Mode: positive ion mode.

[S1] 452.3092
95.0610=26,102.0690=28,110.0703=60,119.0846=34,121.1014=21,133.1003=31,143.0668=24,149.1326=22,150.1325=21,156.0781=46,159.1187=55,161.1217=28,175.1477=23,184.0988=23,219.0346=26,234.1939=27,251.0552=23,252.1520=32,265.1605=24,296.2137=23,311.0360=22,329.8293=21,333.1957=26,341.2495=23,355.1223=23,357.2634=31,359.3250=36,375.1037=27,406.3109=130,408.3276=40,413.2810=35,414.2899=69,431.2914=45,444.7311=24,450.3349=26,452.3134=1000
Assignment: Low-mass fragments fit 133.1003 C10H13+, 121.1014 C9H13+, 119.0846 C9H11+, 110.0703 C5H8N3+. No confident formula. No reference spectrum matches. RT 264 s.

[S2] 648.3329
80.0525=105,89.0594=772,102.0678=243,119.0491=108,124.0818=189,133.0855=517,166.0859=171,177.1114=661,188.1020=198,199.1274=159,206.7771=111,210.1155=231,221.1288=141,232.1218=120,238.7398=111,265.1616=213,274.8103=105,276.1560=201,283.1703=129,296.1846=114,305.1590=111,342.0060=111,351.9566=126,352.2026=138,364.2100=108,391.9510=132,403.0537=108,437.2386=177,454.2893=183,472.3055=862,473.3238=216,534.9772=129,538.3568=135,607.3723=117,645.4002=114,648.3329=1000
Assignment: Ion formula probably C32H51NNaO11+. Another ion of the same compound would help confirm this. RT 267 s.
Annotated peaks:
89.0594 = C4H9O2+
119.0491 = C8H7O+
133.0855 = C6H13O3+
166.0859 = C9H12NO2+
177.1114 = C8H17O4+
276.1560 = C14H23NNaO3+
296.1846 = C16H26NO4+
305.1590 = C14H25O7+
342.0060 = C10H9NNaO11+
364.2100 = C20H30NO5+
454.2893 = C26H41NNaO4+
472.3055 = C28H42NO5+
648.3329 = C32H51NNaO11+ precursor

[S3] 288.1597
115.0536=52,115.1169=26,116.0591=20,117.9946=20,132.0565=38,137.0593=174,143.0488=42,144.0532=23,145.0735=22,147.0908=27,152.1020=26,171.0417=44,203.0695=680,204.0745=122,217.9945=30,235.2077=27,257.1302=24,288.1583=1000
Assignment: Ion formula probably C17H22NO3+. A better scan would help confirm this. RT 268 s.
Annotated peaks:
115.0536 = C9H7+
137.0593 = C8H9O2+
143.0488 = C10H7O+
203.0695 = C12H11O3+ loss of C5H11N
288.1583 = C17H22NO3+ precursor

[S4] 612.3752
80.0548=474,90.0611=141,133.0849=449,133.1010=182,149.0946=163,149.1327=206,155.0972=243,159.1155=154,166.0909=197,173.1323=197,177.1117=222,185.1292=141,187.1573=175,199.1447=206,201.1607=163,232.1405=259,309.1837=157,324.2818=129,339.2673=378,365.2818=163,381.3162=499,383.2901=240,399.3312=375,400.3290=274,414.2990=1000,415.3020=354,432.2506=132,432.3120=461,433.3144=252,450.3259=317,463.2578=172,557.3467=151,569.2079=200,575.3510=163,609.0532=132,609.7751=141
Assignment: Ion formula probably C32H54NO10+. A better scan would help confirm this. RT 271 s.

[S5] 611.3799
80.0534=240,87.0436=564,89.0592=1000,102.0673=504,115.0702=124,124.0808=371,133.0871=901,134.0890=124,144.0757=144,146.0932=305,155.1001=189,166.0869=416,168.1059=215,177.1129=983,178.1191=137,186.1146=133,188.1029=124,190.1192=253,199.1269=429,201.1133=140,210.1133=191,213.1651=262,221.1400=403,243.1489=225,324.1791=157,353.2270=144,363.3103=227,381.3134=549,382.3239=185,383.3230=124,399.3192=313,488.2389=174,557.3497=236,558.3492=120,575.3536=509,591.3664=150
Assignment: Ion formula probably C33H55O10+. Another ion of the same compound would help confirm this. RT 273 s.

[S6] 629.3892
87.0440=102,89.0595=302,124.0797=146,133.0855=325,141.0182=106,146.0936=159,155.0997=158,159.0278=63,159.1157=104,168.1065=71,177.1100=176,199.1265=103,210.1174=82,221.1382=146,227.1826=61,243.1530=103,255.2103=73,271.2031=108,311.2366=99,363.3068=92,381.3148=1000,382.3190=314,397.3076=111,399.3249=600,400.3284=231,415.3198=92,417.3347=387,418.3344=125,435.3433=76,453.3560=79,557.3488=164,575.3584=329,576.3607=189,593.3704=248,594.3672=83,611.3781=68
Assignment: C33H57O11+; most likely C33H56O11 as [M+H]+. No structure assigned. RT 273 s.

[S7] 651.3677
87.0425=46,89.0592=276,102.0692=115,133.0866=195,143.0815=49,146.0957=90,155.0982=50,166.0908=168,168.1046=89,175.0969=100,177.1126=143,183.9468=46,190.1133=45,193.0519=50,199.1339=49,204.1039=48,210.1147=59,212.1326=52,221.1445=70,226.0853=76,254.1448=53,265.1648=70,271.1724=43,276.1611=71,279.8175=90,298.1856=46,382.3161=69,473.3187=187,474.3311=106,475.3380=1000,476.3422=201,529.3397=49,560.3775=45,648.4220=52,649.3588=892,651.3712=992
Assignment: Ion formula probably C33H56NaO11+. Another ion of the same compound would help confirm this. RT 274 s.

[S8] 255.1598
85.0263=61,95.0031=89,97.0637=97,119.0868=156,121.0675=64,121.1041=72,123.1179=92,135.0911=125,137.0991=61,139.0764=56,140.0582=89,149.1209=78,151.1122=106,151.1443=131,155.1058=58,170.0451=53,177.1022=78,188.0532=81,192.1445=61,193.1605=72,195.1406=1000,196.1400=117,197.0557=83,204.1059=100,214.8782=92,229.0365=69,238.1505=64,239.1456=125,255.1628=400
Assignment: Ion formula C14H23O4+; adduct and structure open. A better scan would help confirm this. Some main peaks are unassigned, so the spectrum may be mixed. RT 279 s.

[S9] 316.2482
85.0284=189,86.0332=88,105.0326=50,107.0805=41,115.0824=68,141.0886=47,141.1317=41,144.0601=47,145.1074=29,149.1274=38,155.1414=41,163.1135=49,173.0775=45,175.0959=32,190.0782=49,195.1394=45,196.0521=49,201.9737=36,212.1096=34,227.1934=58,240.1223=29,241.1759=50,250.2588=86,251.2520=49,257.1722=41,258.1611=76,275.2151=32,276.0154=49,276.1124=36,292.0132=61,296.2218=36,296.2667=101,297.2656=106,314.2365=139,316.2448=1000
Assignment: Low-mass fragments fit 107.0805 C3H11N2O2+, 85.0284 C4H5O2+. No confident formula. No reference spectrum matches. RT 280 s.

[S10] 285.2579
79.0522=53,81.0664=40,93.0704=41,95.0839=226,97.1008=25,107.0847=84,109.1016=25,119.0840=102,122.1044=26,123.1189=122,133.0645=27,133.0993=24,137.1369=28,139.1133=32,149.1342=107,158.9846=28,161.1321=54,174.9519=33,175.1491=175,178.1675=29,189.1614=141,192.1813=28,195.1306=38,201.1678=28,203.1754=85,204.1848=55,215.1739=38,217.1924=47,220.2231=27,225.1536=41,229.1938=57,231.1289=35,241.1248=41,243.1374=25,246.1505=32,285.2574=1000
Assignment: Ion formula probably C21H33+. RT 281 s.

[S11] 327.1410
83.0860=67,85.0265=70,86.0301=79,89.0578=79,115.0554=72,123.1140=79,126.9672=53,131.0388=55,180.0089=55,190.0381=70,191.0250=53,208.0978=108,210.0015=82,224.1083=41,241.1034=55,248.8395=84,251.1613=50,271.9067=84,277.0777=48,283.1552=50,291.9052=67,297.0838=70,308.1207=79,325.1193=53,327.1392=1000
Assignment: Ion formula C14H24NaO7+; adduct and structure open. Another ion of the same compound would help confirm this. RT 282 s.

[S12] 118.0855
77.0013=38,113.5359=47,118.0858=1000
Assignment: Ion formula probably C5H12NO2+. A better scan would help confirm this. RT 283 s.

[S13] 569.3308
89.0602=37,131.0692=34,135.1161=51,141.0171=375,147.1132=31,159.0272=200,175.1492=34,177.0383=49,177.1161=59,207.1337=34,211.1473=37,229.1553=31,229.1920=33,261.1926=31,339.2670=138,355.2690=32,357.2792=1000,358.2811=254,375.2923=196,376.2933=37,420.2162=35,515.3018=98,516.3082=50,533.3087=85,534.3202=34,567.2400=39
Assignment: Ion formula probably C30H49O10+. A better scan would help confirm this. RT 292 s.

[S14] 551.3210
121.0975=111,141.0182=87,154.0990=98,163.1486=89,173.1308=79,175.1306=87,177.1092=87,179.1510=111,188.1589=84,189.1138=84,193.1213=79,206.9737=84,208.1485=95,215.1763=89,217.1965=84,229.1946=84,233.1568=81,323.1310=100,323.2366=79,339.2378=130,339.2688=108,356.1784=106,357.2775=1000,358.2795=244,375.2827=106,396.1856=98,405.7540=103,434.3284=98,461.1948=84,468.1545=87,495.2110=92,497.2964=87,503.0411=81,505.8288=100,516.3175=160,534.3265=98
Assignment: Ion formula C30H47O9+; adduct and structure open. A better scan would help confirm this. RT 292 s.
Annotated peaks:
141.0182 = C6H5O4+
173.1308 = C13H17+
193.1213 = C12H17O2+
229.1946 = C17H25+
323.1310 = C13H23O9+
323.2366 = C23H31O+
339.2378 = C16H35O7+
357.2775 = C24H37O2+

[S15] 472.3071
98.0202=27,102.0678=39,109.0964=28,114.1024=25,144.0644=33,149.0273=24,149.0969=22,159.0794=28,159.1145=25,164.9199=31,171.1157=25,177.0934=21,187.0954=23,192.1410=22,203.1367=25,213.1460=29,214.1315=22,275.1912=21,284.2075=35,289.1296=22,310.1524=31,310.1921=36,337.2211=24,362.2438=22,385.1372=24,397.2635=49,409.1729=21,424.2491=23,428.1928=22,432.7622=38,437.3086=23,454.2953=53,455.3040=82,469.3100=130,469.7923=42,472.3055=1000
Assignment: Precursor loses H2O to 454.2953. Low-mass fragments fit 171.1157 C13H15+, 144.0644 C6H10NO3+. No confident formula. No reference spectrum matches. RT 298 s.

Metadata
Species: Homo sapiens
MS platform: maXis impact HD
Sample: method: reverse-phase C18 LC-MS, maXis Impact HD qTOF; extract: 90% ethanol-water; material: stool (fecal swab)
Data set: American Gut Phase 1 - Metabolomics
